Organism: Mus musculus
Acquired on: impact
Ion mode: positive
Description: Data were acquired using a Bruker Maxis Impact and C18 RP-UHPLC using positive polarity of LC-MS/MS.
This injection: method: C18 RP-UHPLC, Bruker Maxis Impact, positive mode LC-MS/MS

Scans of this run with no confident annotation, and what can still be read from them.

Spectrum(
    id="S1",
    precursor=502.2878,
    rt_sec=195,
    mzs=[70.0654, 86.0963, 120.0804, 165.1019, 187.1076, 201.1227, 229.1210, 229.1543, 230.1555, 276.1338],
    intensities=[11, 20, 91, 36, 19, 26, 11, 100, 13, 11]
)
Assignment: Ion C22H40N5O8+, likely [M+H]+ of C22H39N5O8; structure open. This scan alone may not settle the call. Confidence 0.90.
Peak assignments: m/z 276.1338 C14H18N3O3+ | m/z 229.1543 C11H21N2O3+ | m/z 201.1227 C9H17N2O3+ | m/z 187.1076 C8H15N2O3+ | m/z 165.1019 C9H13N2O+ | m/z 86.0963 C5H12N+ | m/z 70.0654 C4H8N+

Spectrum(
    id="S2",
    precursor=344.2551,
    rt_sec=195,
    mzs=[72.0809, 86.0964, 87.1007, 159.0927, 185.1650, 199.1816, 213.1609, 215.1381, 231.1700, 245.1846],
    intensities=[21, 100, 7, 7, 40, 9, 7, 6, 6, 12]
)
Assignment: [M+H]+ of C17H33N3O4; a weak lead is Val-Leu-Ile, CCC(C)C(NC(=O)C(CC(C)C)NC(=O)C(N)C(C)C)C(=O)O or something close to it. Class: Polypeptides. Confidence 0.51.
Peak assignments: m/z 245.1846 C12H25N2O3+ (C5H9NO lost) | m/z 231.1700 C11H23N2O3+ (C6H11NO lost) | m/z 215.1381 C10H19N2O3+ (C7H15NO lost) | m/z 185.1650 C10H21N2O+ (C7H13NO3 lost) | m/z 86.0964 C5H12N+ | m/z 72.0809 C4H10N+
Structure candidates for C17H33N3O4 [M+H]+, most likely first: Val-Ile-Ile, CCC(C)C(NC(=O)C(NC(=O)C(N)C(C)C)C(C)CC)C(=O)O, p=0.06 | Val-Ile-Leu, CCC(C)C(NC(=O)C(N)C(C)C)C(=O)NC(CC(C)C)C(=O)O, p=0.04 | Val-Leu-Ile, CCC(C)C(NC(=O)C(CC(C)C)NC(=O)C(N)C(C)C)C(=O)O, p=0.03 | something else, p=0.87

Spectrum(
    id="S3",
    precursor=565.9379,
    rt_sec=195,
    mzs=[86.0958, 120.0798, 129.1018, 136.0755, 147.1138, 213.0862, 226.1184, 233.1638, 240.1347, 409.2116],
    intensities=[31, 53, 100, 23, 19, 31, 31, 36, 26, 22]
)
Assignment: Small ions: 136.0755 C8H10NO+, 86.0958 C5H12N+. Often a marker: 136.0755 (tyrosine immonium), 86.0958 (leucine or isoleucine immonium); isomers are possible. No confident formula. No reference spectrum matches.

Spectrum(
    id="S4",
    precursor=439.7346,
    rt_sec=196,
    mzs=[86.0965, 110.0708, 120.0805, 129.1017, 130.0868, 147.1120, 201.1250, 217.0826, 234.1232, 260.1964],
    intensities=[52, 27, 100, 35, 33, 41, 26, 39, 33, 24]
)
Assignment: Small ions: 147.1120 C6H15N2O2+, 110.0708 C5H8N3+, 86.0965 C5H12N+. Often a marker: 110.0708 (histidine immonium), 86.0965 (leucine or isoleucine immonium); isomers are possible. No confident formula. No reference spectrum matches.

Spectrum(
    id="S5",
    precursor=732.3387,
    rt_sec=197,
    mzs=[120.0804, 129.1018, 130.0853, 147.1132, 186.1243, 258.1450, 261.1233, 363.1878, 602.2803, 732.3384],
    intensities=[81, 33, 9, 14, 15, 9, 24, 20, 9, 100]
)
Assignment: No confident formula. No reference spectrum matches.

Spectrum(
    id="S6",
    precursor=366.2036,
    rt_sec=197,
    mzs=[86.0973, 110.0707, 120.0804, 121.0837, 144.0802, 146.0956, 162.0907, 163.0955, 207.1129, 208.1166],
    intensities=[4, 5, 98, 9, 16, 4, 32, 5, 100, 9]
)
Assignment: Ion C18H28N3O5+, likely [M+H]+ of C18H27N3O5; structure open. Class: Polypeptides. Confidence 1.00.
Peak assignments: m/z 207.1129 C11H15N2O2+ (C7H13NO3 lost) | m/z 162.0907 C10H12NO+ | m/z 146.0956 C10H12N+ | m/z 144.0802 C10H10N+ | m/z 110.0707 C5H8N3+
Structure candidates for C18H27N3O5 [M+H]+, most likely first: Ser-Phe-Leu, CC(C)CC(NC(=O)C(Cc1ccccc1)NC(=O)C(N)CO)C(=O)O, p=0.23 | Ser-Phe-Ile, CCC(C)C(NC(=O)C(Cc1ccccc1)NC(=O)C(N)CO)C(=O)O, p=0.15 | something else, p=0.62

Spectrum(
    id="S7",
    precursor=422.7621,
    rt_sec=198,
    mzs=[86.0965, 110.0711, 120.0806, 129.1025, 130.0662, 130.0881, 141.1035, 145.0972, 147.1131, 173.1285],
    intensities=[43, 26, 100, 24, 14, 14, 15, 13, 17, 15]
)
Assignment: Small ions: 173.1285 C8H17N2O2+, 145.0972 C6H13N2O2+, 110.0711 C5H8N3+, 86.0965 C5H12N+. Often a marker: 110.0711 (histidine immonium), 86.0965 (leucine or isoleucine immonium); isomers are possible. No confident formula. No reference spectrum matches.

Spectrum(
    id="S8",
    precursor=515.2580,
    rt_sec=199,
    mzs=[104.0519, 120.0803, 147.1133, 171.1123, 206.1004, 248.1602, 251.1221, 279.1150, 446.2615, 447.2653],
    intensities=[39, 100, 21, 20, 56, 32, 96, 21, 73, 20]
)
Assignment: No confident formula. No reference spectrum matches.

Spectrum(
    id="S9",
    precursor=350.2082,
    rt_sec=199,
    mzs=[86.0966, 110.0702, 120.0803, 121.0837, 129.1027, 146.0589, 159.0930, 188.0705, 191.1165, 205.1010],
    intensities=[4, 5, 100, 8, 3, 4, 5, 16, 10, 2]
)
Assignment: [M+H]+ of C18H27N3O4; a weak lead is Ala-Phe-Leu, CC(C)CC(NC(=O)C(Cc1ccccc1)NC(=O)C(C)N)C(=O)O or something close to it. Confidence 0.52.
Peak assignments: m/z 188.0705 C11H10NO2+ (C7H18N2O2 lost) | m/z 146.0589 C9H8NO+ | m/z 110.0702 C5H8N3+ | m/z 86.0966 C5H12N+
Structure candidates for C18H27N3O4 [M+H]+, most likely first: Ala-Phe-Leu, CC(C)CC(NC(=O)C(Cc1ccccc1)NC(=O)C(C)N)C(=O)O, p=0.06 | Ala-Phe-Ile, CCC(C)C(NC(=O)C(Cc1ccccc1)NC(=O)C(C)N)C(=O)O, p=0.04 | something else, p=0.90

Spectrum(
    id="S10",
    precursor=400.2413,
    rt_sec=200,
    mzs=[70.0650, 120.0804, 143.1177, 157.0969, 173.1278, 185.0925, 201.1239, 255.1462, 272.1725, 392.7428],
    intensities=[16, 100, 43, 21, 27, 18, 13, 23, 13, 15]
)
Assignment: Small ions: 157.0969 C7H13N2O2+, 143.1177 C7H15N2O+, 70.0650 C4H8N+. Often a marker: 70.0650 (proline immonium); isomers are possible. No confident formula. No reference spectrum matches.

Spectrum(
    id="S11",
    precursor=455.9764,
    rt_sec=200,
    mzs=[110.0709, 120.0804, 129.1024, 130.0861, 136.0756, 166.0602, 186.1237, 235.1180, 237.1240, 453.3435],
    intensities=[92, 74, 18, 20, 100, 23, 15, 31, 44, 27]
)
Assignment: Small ions: 136.0756 C8H10NO+, 130.0861 C6H12NO2+, 110.0709 C5H8N3+. Often a marker: 136.0756 (tyrosine immonium), 110.0709 (histidine immonium); isomers are possible. No confident formula. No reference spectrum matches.

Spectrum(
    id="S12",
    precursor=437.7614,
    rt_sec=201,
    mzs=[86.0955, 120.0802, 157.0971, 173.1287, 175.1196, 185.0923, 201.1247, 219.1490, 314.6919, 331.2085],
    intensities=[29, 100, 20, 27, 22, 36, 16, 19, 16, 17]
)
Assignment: Small ions: 157.0971 C7H13N2O2+. No confident formula. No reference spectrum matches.

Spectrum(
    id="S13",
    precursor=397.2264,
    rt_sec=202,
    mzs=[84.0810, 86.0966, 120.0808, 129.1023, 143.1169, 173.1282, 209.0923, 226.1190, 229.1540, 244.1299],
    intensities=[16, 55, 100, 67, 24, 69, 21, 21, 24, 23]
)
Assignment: Small ions: 173.1282 C8H17N2O2+, 86.0966 C5H12N+, 84.0810 C5H10N+. Often a marker: 86.0966 (leucine or isoleucine immonium), 84.0810 (lysine or pipecolate immonium); isomers are possible. No confident formula. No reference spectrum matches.

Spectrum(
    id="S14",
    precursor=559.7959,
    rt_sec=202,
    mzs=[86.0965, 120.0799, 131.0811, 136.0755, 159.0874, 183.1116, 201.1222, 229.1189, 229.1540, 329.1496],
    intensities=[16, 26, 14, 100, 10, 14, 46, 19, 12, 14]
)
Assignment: Small ions: 136.0755 C8H10NO+, 131.0811 C5H11N2O2+, 86.0965 C5H12N+. Often a marker: 136.0755 (tyrosine immonium), 86.0965 (leucine or isoleucine immonium); isomers are possible. No confident formula. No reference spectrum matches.

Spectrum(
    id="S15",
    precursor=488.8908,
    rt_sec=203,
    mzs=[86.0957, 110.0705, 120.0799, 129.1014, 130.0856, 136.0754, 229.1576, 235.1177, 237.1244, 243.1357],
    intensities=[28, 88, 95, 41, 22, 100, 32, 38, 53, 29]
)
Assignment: Small ions: 136.0754 C8H10NO+, 110.0705 C5H8N3+, 86.0957 C5H12N+. Often a marker: 136.0754 (tyrosine immonium), 110.0705 (histidine immonium), 86.0957 (leucine or isoleucine immonium); isomers are possible. No confident formula. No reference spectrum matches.

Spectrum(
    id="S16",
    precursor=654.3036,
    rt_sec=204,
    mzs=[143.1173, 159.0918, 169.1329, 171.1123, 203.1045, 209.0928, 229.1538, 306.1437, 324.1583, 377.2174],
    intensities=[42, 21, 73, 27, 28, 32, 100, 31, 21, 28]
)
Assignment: Small ions: 159.0918 C10H11N2+. Often a marker: 159.0918 (tryptophan immonium); isomers are possible. No confident formula. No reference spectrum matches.

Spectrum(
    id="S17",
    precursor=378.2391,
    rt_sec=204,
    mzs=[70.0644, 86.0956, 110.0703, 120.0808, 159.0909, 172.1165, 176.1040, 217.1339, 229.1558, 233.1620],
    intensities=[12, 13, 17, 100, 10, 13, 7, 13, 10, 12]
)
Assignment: [M+H]+ of C20H31N3O4; a weak lead is Phe-Leu-Val, CC(C)CC(NC(=O)C(N)Cc1ccccc1)C(=O)NC(C(=O)O)C(C)C or something close to it. Confidence 0.52.
Peak assignments: m/z 217.1339 C13H17N2O+ (C7H15NO3 lost) | m/z 159.0909 C10H11N2+ | m/z 110.0703 C5H8N3+ | m/z 86.0956 C5H12N+ | m/z 70.0644 C4H8N+

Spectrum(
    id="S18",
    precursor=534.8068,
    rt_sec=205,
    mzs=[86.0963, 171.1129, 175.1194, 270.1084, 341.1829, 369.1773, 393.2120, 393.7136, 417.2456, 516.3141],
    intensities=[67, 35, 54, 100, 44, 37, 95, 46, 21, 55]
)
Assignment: Small ions: 86.0963 C5H12N+. Often a marker: 86.0963 (leucine or isoleucine immonium); isomers are possible. No confident formula. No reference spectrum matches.

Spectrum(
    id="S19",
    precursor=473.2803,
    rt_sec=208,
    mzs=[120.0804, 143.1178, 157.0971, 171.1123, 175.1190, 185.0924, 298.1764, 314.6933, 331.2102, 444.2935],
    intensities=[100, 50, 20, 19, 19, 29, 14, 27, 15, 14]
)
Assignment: Ion C22H41N4O5S+, likely [M+H]+ of C22H40N4O5S; structure open. This scan alone may not settle the call. Confidence 0.79.
Peak assignments: m/z 298.1764 C14H24N3O4+ (C8H17NOS lost) | m/z 185.0924 C8H13N2O3+ | m/z 175.1190 C6H15N4O2+ | m/z 171.1123 C8H15N2O2+ | m/z 157.0971 C7H13N2O2+ | m/z 143.1178 C7H15N2O+

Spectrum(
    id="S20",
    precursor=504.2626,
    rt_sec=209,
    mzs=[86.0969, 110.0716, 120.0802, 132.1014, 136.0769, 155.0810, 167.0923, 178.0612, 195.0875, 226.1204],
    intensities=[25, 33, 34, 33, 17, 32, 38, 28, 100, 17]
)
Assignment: Small ions: 86.0969 C5H12N+. Often a marker: 86.0969 (leucine or isoleucine immonium); isomers are possible. No confident formula. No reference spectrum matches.

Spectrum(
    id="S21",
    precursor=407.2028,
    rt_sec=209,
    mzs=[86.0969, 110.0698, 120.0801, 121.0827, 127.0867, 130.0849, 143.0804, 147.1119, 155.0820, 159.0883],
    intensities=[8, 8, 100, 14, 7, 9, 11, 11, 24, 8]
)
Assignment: Small ions: 147.1119 C6H15N2O2+, 127.0867 C6H11N2O+, 86.0969 C5H12N+. No confident formula. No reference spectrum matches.

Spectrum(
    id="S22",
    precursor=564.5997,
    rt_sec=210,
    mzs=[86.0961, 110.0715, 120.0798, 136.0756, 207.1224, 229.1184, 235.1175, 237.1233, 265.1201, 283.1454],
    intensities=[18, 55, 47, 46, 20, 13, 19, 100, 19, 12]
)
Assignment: Small ions: 136.0756 C8H10NO+, 86.0961 C5H12N+. Often a marker: 136.0756 (tyrosine immonium), 86.0961 (leucine or isoleucine immonium); isomers are possible. No confident formula. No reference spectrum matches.

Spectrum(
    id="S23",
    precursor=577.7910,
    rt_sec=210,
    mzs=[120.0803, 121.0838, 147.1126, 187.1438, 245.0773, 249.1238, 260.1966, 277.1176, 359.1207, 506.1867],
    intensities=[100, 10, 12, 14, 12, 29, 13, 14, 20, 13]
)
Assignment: Small ions: 147.1126 C6H15N2O2+. No confident formula. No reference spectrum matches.

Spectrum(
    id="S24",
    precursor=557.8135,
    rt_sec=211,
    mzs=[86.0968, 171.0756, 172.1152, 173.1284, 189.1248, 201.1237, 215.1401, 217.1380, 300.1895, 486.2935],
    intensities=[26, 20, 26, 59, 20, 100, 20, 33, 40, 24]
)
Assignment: Small ions: 173.1284 C8H17N2O2+, 171.0756 C7H11N2O3+, 86.0968 C5H12N+. Often a marker: 86.0968 (leucine or isoleucine immonium); isomers are possible. No confident formula. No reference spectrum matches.

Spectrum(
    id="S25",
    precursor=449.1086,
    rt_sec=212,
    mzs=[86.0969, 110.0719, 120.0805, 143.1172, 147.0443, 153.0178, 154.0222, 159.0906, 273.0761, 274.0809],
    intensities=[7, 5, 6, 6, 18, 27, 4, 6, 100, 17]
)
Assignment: Composition C21H21O11+; not identified further. Class: Flavonoids. This scan alone may not settle the call. Confidence 0.97.
Peak assignments: m/z 273.0761 C15H13O5+ (C6H8O6 lost) | m/z 153.0178 C7H5O4+ | m/z 147.0443 C9H7O2+

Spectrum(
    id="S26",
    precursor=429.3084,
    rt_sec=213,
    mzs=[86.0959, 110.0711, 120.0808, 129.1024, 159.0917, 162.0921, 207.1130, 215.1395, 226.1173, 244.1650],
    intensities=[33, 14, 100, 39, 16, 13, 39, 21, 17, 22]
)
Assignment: Ion C21H41N4O5+, likely [M+H]+ of C21H40N4O5; structure open. This scan alone may not settle the call. Confidence 0.83.
Peak assignments: m/z 244.1650 C11H22N3O3+ (C10H19NO2 lost) | m/z 226.1173 C10H16N3O3+ | m/z 215.1395 C10H19N2O3+ | m/z 207.1130 C11H15N2O2+ | m/z 159.0917 C10H11N2+ | m/z 110.0711 C5H8N3+ | m/z 86.0959 C5H12N+

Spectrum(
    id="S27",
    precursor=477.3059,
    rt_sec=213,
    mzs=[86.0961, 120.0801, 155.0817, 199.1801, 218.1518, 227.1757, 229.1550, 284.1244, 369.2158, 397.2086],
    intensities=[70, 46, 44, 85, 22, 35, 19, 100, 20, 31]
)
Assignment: Small ions: 86.0961 C5H12N+. Often a marker: 86.0961 (leucine or isoleucine immonium); isomers are possible. No confident formula. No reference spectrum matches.

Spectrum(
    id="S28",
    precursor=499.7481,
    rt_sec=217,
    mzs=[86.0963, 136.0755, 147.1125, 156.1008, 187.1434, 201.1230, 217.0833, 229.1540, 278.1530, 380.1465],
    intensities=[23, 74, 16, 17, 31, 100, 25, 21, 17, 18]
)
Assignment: Small ions: 147.1125 C6H15N2O2+, 136.0755 C8H10NO+, 86.0963 C5H12N+. Often a marker: 136.0755 (tyrosine immonium), 86.0963 (leucine or isoleucine immonium); isomers are possible. No confident formula. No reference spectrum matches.

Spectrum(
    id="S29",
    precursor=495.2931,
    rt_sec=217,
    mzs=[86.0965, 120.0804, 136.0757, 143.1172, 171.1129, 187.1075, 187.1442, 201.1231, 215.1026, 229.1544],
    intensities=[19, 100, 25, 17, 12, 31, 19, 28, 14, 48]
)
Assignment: Small ions: 136.0757 C8H10NO+, 86.0965 C5H12N+. Often a marker: 136.0757 (tyrosine immonium), 86.0965 (leucine or isoleucine immonium); isomers are possible. No confident formula. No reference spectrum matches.

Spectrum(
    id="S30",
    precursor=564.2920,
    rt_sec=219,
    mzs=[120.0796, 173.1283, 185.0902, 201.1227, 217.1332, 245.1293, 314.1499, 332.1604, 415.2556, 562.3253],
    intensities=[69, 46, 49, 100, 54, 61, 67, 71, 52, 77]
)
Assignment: Small ions: 173.1283 C8H17N2O2+. No confident formula. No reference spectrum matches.
